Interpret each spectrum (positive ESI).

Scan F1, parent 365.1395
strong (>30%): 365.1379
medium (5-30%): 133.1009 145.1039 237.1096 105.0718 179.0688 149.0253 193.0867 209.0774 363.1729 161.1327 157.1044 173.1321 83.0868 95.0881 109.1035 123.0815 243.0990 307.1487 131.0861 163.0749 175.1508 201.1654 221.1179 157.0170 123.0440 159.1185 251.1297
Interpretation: Best ion formula, uncertain: C20H22NaO5+. A better scan would help confirm this. Estimated probability 0.70. Observed at 8.7 min.
Peak formulas, by exact mass: 365.1379: C20H22NaO5+ precursor; 251.1297: C14H19O4+; 243.0990: C13H16NaO3+; 209.0774: C9H14NaO4+; 179.0688: C8H12NaO3+; 175.1508: C13H19+; 159.1185: C12H15+; 149.0253: C8H5O3+; 131.0861: C10H11+; 123.0815: C8H11O+; 109.1035: C8H13+; 105.0718: C8H9+; 83.0868: C6H11+

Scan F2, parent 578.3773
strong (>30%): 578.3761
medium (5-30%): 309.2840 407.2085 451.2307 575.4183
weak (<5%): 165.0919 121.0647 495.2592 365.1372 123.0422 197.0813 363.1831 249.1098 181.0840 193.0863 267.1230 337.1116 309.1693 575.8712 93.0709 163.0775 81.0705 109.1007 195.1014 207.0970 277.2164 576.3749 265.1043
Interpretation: Best ion formula, uncertain: C25H56NO13+. This spectrum alone may not be enough to confirm it. Observed at 8.3 min.

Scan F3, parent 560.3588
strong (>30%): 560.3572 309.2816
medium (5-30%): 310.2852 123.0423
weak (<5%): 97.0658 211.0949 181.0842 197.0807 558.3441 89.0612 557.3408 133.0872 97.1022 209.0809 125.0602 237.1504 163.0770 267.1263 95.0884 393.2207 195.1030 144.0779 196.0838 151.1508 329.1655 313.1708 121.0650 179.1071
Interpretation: Fragments with one fitting formula: 97.1022 C7H13+, 89.0612 C4H9O2+. Observed at 8.2 min.

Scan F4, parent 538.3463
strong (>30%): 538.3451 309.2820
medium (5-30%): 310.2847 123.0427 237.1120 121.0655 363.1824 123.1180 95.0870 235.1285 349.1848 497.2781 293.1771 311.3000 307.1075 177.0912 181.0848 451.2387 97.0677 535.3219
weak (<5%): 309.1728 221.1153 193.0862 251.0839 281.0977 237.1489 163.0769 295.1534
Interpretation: Fragments with one fitting formula: 123.1180 C9H15+, 95.0870 C7H11+. Observed at 8.2 min.

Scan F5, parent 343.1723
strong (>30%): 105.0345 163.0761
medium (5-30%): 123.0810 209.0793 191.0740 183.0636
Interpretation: Formula candidates: C12H27N2O9+ (92% of fragment height). Observed at 8.8 min.

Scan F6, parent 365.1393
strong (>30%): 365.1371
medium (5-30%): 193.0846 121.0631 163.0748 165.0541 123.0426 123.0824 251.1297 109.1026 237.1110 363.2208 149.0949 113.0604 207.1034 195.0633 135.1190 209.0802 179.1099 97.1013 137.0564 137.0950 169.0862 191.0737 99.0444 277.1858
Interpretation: Best ion formula, uncertain: C20H22NaO5+. A better scan would help confirm this. Estimated probability 0.70. Observed at 9.2 min.
Peak formulas, by exact mass: 365.1371: C20H22NaO5+ precursor; 251.1297: C14H19O4+; 207.1034: C12H15O3+; 195.0633: C8H12NaO4+; 193.0846: C9H14NaO3+; 149.0949: C8H14NaO+; 137.0564: C6H10NaO2+; 135.1190: C10H15+; 123.0824: C8H11O+; 123.0426: C5H8NaO2+; 121.0631: C6H10NaO+; 113.0604: C6H9O2+; 109.1026: C8H13+; 99.0444: C5H7O2+; 97.1013: C7H13+

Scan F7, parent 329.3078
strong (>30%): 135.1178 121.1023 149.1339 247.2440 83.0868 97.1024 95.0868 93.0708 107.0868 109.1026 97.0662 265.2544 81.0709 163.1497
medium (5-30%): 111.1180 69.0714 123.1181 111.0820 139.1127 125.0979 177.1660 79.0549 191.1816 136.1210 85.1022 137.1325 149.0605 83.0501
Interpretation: Tentatively ethyl 9-hydroxyoctadecanoate, CCCCCCCCCC(O)CCCCCCCC(=O)OCC or a related isomer (C20H40O3, [M+H]+). Estimated probability 0.51. Observed at 8.4 min.
Ranked candidates for C20H40O3 [M+H]+: ethyl 18-hydroxyoctadecanoate, CCOC(=O)CCCCCCCCCCCCCCCCCO 0.07; ethyl 12-hydroxyoctadecanoate, CCCCCCC(O)CCCCCCCCCCC(=O)OCC 0.05; ethyl 10-hydroxyoctadecanoate, CCCCCCCCC(O)CCCCCCCCC(=O)OCC 0.03; ethyl 9-hydroxyoctadecanoate, CCCCCCCCCC(O)CCCCCCCC(=O)OCC 0.03; none of these 0.82
Peak formulas, by exact mass: 265.2544: C18H33O+ (C2H8O2 lost); 247.2440: C18H31+ (C2H10O3 lost); 177.1660: C13H21+; 163.1497: C12H19+; 149.1339: C11H17+; 139.1127: C9H15O+; 137.1325: C10H17+; 135.1178: C10H15+; 125.0979: C8H13O+; 123.1181: C9H15+; 121.1023: C9H13+; 111.1180: C8H15+; 111.0820: C7H11O+; 109.1026: C8H13+; 107.0868: C8H11+; 97.1024: C7H13+; 97.0662: C6H9O+; 95.0868: C7H11+; 93.0708: C7H9+; 85.1022: C6H13+; 83.0868: C6H11+; 83.0501: C5H7O+; 81.0709: C6H9+; 79.0549: C6H7+; 69.0714: C5H9+

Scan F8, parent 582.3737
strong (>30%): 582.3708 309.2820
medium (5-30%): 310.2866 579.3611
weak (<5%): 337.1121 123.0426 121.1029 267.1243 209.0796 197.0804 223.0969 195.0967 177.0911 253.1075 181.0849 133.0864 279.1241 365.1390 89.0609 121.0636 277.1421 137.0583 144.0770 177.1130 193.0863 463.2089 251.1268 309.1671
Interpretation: Fragments with one fitting formula: 121.1029 C9H13+, 89.0609 C4H9O2+. Observed at 8.2 min.

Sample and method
Sample origin: Homo sapiens
Mass spectrometer: maXis
Clinical group: preterm infant
Method: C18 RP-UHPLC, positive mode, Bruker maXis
Material: milk feed
Study: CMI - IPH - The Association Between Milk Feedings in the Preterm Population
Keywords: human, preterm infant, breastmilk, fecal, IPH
